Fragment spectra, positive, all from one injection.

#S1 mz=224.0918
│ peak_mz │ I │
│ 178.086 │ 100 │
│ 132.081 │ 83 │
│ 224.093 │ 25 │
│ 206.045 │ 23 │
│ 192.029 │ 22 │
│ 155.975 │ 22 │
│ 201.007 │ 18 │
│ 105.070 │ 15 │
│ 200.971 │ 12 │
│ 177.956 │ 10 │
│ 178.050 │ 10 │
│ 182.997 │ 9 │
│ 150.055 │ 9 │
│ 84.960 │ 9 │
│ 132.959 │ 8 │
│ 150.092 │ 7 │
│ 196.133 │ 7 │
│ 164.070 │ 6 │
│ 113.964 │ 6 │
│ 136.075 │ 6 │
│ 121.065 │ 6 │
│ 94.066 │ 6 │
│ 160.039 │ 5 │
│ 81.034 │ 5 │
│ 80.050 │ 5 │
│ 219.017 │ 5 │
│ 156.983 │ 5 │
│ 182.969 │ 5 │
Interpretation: Likely formula C11H13NO4 ([M+H]+, ion C11H14NO4+). Likely class: Carboxylic acids and derivatives. (p = 0.79). RT = 16.0 min.
Annotated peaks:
  224.093 = precursor
  178.086 = C10H12NO2+
  178.050 = C9H8NO3+
  164.070 = C9H10NO2+
  160.039 = C9H6NO2+
  150.092 = C9H12NO+
  150.055 = C8H8NO2+
  136.075 = C8H10NO+
  132.081 = C9H10N+
  121.065 = C8H9O+
  105.070 = C8H9+
  94.066 = C6H8N+
  81.034 = C5H5O+
  80.050 = C5H6N+

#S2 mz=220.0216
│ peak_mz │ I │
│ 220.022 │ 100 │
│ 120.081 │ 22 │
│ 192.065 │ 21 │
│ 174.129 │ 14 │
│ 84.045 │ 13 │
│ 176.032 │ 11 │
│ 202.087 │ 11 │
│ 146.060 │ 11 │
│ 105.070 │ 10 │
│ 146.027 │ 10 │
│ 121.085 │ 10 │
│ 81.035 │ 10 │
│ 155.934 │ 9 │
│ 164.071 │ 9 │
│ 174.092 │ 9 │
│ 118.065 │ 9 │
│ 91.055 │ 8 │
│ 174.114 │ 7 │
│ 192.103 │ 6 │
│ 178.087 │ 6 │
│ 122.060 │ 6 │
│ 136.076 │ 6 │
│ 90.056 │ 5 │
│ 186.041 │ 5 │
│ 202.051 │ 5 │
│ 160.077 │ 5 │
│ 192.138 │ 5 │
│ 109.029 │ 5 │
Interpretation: Best ion formula, uncertain: C8H7NNaO5+. Another ion of the same compound would help confirm this. RT = 15.9 min

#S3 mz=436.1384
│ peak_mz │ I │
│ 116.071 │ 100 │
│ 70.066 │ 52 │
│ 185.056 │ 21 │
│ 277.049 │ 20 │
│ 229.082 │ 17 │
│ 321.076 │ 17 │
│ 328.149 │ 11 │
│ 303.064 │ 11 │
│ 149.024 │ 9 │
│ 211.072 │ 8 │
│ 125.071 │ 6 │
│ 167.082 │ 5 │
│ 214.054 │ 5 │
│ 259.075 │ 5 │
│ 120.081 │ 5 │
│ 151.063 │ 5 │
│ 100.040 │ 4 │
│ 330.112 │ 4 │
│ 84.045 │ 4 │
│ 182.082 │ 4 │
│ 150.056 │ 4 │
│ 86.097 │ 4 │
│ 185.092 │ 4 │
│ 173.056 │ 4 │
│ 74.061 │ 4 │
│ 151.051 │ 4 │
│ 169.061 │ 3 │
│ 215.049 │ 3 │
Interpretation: Low-mass fragments fit 167.082 C8H11N2O2+, 125.071 C6H9N2O+, 116.071 C5H10NO2+. RT = 15.8 min

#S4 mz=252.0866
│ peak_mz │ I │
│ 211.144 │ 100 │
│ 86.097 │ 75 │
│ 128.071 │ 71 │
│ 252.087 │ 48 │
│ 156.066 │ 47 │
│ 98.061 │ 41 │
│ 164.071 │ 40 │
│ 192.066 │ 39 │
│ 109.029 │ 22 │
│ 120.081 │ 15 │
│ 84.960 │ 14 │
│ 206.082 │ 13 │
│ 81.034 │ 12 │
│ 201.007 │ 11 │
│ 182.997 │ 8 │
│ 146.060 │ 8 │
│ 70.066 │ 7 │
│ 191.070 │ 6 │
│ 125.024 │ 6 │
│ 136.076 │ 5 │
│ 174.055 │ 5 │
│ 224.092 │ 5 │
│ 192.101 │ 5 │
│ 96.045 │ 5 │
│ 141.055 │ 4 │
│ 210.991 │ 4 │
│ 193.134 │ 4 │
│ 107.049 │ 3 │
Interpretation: Best ion formula, uncertain: C12H14NO5+. Likely class: Carboxylic acids and derivatives. (p = 0.85). RT = 15.8 min.
Annotated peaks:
  252.087 = precursor
  224.092 = C11H14NO4+
  206.082 = C11H12NO3+
  192.066 = C10H10NO3+
  191.070 = C11H11O3+
  174.055 = C10H8NO2+
  164.071 = C9H10NO2+
  156.066 = C7H10NO3+
  146.060 = C9H8NO+
  141.055 = C7H9O3+
  136.076 = C8H10NO+
  128.071 = C6H10NO2+
  125.024 = C6H5O3+
  120.081 = C8H10N+
  109.029 = C6H5O2+
  98.061 = C5H8NO+
  96.045 = C5H6NO+
  81.034 = C5H5O+
  70.066 = C4H8N+

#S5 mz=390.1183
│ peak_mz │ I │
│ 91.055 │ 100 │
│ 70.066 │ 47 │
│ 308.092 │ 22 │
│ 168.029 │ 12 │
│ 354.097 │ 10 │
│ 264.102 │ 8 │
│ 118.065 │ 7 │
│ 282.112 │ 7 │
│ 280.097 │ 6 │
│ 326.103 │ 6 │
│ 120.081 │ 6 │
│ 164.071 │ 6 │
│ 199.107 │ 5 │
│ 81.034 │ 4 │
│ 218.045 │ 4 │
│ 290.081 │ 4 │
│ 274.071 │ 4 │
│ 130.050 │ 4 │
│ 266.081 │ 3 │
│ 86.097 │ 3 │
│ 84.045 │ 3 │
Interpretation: Best ion formula, uncertain: C19H20NO8+. (p = 0.84). RT = 15.8 min.
Chance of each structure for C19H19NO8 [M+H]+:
  O=[N+]([O-])c1ccc(OC2OC3COC(c4ccccc4)OC3C(O)C2O)cc1 0.14
  none of these 0.86
Annotated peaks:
  354.097 = C19H16NO6+
  326.103 = C18H16NO5+
  308.092 = C18H14NO4+
  290.081 = C18H12NO3+
  280.097 = C17H14NO3+
  264.102 = C17H14NO2+
  218.045 = C11H8NO4+
  168.029 = C7H6NO4+
  164.071 = C9H10NO2+
  120.081 = C8H10N+
  118.065 = C8H8N+
  91.055 = C7H7+
  81.034 = C5H5O+
  70.066 = C4H8N+

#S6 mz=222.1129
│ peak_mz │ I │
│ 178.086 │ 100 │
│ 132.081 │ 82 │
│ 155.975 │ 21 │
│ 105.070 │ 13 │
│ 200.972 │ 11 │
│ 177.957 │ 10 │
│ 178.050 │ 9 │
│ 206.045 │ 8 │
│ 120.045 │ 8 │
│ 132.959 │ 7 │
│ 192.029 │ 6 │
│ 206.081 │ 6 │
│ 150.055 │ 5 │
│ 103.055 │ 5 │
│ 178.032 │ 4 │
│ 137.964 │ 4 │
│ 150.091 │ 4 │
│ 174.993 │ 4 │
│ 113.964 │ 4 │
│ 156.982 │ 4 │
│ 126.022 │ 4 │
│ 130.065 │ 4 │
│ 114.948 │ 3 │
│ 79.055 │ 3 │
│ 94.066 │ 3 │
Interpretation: Likely formula C12H15NO3 ([M+H]+, ion C12H16NO3+). (p = 0.85). RT = 15.6 min.
Annotated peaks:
  206.081 = C11H12NO3+
  178.086 = C10H12NO2+
  178.050 = C9H8NO3+
  150.091 = C9H12NO+
  150.055 = C8H8NO2+
  132.081 = C9H10N+
  120.045 = C7H6NO+
  105.070 = C8H9+
  103.055 = C8H7+

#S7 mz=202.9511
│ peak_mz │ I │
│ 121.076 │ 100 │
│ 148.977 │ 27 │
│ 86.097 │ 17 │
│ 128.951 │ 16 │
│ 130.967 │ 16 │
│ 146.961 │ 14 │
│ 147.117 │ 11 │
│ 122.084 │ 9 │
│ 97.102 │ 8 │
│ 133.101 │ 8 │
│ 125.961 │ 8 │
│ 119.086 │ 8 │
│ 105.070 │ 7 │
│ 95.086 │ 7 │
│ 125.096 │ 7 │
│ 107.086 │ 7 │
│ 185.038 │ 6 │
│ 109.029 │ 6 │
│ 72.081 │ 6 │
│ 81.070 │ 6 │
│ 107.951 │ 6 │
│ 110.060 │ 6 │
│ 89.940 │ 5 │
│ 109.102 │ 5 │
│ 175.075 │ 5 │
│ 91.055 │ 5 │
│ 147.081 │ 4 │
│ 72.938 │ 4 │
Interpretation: Neutral losses: C2H2O3 to 128.951. RT = 16.0 min

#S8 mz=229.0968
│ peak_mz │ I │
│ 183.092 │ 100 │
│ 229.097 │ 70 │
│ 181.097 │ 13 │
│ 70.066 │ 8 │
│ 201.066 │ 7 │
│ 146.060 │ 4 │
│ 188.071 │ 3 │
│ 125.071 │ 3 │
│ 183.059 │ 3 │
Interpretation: Best ion formula, uncertain: C13H13N2O2+. (p = 0.76). RT = 15.8 min.
Chance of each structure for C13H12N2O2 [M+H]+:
  CC1=NC(C(=O)O)Cc2c1[nH]c1ccccc21 0.16
  none of these 0.84
Annotated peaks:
  229.097 = precursor
  201.066 = C11H9N2O2+
  183.092 = C12H11N2+
  70.066 = C4H8N+

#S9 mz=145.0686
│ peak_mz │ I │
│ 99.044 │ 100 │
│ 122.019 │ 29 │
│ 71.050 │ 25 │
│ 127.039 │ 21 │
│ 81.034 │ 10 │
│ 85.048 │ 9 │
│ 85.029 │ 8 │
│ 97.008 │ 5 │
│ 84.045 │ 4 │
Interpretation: Low-mass fragments fit 71.050 C4H7O+. RT = 16.0 min

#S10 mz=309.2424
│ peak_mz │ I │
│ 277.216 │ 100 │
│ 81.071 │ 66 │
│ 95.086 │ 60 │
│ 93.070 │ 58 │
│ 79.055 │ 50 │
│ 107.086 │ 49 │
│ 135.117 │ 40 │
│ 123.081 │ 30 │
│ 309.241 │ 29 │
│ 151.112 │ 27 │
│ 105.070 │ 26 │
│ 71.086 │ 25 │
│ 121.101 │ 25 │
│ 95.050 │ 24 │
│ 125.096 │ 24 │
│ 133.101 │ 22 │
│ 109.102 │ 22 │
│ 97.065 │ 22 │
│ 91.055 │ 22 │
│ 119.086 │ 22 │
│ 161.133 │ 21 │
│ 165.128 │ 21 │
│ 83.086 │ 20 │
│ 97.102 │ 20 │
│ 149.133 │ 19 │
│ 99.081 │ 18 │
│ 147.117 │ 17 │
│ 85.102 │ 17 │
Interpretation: Neutral losses: CH4O to 277.216. Low-mass fragments fit 165.128 C11H17O+, 161.133 C12H17+, 151.112 C10H15O+, 149.133 C11H17+, 147.117 C11H15+, 135.117 C10H15+, 133.101 C10H13+, 125.096 C8H13O+, 123.081 C8H11O+, 121.101 C9H13+, 119.086 C9H11+, 109.102 C8H13+, 107.086 C8H11+, 105.070 C8H9+, 99.081 C6H11O+, 97.102 C7H13+, 97.065 C6H9O+, 95.086 C7H11+, 95.050 C6H7O+, 93.070 C7H9+, 91.055 C7H7+, 85.102 C6H13+, 83.086 C6H11+. Often a marker: 91.055 (benzyl or tropylium); isomers are possible. RT = 15.9 min

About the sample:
Mass spectrometer: Q Exactive
Run type: medium control
Extract: methanol
Title: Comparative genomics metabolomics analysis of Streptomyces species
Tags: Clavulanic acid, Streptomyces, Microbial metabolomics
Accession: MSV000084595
